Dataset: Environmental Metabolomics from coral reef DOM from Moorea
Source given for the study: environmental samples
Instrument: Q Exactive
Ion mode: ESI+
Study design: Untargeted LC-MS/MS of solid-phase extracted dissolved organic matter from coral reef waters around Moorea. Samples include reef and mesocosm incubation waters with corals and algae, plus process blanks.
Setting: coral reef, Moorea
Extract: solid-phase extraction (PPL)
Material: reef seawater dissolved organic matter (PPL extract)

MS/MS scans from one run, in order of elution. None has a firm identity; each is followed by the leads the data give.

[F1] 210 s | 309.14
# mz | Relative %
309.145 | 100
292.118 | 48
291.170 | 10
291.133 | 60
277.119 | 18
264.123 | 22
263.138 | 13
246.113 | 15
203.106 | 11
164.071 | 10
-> Likely calcium adduct ion: CaC10H27N3O3S+. Estimated probability 0.53.

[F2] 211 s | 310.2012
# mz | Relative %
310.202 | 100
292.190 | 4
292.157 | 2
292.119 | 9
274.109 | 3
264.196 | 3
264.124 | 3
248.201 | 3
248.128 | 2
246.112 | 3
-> No annotation.

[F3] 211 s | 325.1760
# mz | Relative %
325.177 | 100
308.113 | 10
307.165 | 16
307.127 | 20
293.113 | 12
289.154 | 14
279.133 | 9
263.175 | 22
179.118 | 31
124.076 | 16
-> Likely calcium adduct ion: CaC10H29N4O5+. Estimated probability 0.59.

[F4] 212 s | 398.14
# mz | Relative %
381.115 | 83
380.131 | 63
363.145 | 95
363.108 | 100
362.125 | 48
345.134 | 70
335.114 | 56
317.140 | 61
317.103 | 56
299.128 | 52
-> No confident match or formula.

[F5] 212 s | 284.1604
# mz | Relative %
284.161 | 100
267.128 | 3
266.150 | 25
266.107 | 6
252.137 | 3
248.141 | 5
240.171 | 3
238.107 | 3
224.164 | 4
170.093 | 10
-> By mass alone: 170.093 C7H12N3O2+.

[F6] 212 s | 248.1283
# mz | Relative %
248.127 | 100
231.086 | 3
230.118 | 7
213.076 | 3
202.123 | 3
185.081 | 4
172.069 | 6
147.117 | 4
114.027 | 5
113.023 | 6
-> By mass alone: 147.117 C11H15+, 113.023 C5H5O3+.

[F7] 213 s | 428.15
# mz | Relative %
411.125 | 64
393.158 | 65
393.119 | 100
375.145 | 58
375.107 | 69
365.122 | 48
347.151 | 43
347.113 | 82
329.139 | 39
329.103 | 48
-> No confident match or formula.

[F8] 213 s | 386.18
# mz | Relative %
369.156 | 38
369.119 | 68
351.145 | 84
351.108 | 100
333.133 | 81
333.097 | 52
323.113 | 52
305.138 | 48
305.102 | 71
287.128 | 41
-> Not annotated.

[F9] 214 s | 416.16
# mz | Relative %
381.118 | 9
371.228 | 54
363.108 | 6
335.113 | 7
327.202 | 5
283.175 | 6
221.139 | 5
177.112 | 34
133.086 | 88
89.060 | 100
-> By mass alone: 133.086 C6H13O3+, 89.060 C4H9O2+. Possible markers: 133.086 (polyethylene glycol unit), 89.060 (polyethylene glycol unit).

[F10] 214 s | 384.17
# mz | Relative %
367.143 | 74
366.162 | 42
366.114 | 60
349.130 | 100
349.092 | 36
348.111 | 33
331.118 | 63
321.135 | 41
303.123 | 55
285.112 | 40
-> No annotation.

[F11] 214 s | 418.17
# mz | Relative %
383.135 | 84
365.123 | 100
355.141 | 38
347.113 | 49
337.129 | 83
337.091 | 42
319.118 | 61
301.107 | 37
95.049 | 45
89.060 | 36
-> By mass alone: 95.049 C6H7O+, 89.060 C4H9O2+. Possible markers: 89.060 (polyethylene glycol unit).

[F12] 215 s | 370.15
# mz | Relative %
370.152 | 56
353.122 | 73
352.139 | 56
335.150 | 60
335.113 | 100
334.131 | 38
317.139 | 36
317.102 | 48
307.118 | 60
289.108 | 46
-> Not annotated.

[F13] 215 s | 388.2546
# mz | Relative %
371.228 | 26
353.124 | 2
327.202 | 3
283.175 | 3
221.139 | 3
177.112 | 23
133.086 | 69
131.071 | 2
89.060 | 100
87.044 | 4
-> By mass alone: 133.086 C6H13O3+, 89.060 C4H9O2+. Possible markers: 133.086 (polyethylene glycol unit), 89.060 (polyethylene glycol unit).

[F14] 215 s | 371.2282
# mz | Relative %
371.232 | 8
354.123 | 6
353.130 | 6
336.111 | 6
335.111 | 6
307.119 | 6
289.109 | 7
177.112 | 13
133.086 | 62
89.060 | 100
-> By mass alone: 133.086 C6H13O3+, 89.060 C4H9O2+. Possible markers: 133.086 (polyethylene glycol unit), 89.060 (polyethylene glycol unit).

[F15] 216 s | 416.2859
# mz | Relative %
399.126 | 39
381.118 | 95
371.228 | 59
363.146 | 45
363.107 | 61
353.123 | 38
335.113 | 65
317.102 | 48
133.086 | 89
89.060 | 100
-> By mass alone: 133.086 C6H13O3+, 89.060 C4H9O2+. Possible markers: 133.086 (polyethylene glycol unit), 89.060 (polyethylene glycol unit).

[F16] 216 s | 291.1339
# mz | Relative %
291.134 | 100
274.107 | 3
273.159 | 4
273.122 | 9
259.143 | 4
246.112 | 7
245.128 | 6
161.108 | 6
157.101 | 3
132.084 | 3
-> By mass alone: 161.108 C10H13N2+, 157.101 C12H13+.

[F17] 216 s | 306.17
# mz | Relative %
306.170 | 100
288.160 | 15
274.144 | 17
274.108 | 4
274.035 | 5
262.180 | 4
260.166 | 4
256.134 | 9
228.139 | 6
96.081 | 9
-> By mass alone: 96.081 C6H10N+.

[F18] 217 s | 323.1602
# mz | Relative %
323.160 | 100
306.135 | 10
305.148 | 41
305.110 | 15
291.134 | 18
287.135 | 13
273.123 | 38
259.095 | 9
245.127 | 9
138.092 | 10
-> By mass alone: 138.092 C8H12NO+.

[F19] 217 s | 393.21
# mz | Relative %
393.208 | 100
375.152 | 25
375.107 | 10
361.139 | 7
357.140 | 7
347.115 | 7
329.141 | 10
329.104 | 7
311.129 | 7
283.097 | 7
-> Unassigned.

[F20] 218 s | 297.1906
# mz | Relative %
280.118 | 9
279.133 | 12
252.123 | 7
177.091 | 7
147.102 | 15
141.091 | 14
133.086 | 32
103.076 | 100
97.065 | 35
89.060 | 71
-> By mass alone: 147.102 C7H15O3+, 133.086 C6H13O3+, 103.076 C5H11O2+, 97.065 C6H9O+, 89.060 C4H9O2+. Possible markers: 133.086 (polyethylene glycol unit), 89.060 (polyethylene glycol unit).

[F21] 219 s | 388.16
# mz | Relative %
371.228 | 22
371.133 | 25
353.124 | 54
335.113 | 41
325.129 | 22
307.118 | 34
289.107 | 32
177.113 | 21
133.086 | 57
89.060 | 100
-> By mass alone: 133.086 C6H13O3+, 89.060 C4H9O2+. Possible markers: 133.086 (polyethylene glycol unit), 89.060 (polyethylene glycol unit).

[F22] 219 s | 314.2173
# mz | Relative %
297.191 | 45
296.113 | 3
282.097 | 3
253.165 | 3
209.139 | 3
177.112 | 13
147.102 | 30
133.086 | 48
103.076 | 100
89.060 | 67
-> By mass alone: 103.076 C5H11O2+, 89.060 C4H9O2+. Possible markers: 89.060 (polyethylene glycol unit).

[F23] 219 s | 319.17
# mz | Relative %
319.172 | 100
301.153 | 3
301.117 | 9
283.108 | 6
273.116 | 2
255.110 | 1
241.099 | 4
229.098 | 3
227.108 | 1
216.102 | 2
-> No annotation.

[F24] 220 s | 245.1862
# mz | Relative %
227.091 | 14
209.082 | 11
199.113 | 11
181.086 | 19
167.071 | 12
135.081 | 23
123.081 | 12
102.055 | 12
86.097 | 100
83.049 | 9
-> By mass alone: 123.081 C8H11O+, 102.055 C4H8NO2+, 86.097 C5H12N+, 83.049 C5H7O+. Possible markers: 86.097 (leucine or isoleucine immonium).

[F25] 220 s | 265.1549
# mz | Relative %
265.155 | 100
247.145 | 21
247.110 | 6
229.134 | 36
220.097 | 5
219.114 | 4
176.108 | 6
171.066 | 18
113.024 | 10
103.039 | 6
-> By mass alone: 113.024 C5H5O3+, 103.039 C4H7O3+.

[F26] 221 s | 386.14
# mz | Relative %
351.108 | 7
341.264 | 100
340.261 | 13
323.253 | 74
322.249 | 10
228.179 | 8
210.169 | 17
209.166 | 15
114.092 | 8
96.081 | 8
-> Likely metal adduct ion. This scan alone may not settle the call. Estimated probability 0.71.

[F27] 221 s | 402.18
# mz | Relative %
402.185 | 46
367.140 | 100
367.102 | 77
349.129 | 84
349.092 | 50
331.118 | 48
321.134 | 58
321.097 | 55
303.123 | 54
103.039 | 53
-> Likely metal adduct ion. Estimated probability 0.85.

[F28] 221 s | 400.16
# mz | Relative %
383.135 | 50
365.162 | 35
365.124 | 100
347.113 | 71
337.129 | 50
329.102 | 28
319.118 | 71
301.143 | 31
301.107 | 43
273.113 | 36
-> No annotation.

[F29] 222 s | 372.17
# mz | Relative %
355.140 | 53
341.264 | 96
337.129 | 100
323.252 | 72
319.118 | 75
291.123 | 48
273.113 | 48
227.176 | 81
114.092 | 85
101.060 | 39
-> By mass alone: 114.092 C6H12NO+, 101.060 C5H9O2+.

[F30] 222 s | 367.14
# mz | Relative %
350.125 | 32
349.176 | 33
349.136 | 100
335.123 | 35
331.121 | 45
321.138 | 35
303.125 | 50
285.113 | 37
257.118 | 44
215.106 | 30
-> No confident match or formula.

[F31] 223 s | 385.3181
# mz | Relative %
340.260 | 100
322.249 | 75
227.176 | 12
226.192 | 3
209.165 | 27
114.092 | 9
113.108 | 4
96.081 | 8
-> By mass alone: 114.092 C6H12NO+, 96.081 C6H10N+.

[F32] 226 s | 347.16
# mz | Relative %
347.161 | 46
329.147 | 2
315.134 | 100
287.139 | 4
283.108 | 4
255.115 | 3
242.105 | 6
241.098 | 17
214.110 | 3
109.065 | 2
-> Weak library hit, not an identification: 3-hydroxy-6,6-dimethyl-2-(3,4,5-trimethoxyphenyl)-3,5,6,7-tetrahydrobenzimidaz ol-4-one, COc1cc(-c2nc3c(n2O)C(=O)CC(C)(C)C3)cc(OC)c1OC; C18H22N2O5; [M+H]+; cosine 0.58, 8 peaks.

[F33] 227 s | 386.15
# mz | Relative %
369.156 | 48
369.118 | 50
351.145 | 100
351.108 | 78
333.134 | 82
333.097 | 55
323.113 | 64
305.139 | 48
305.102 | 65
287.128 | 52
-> Likely calcium adduct ion: CaC16H28NO7+. Estimated probability 0.64.

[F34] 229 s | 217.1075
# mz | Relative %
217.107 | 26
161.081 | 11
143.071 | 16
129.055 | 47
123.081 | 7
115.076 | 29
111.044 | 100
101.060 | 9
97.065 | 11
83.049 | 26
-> By mass alone: 161.081 C7H13O4+, 143.071 C7H11O3+, 129.055 C6H9O3+, 123.081 C8H11O+, 115.076 C6H11O2+, 111.044 C6H7O2+, 101.060 C5H9O2+, 97.065 C6H9O+, 83.049 C5H7O+.
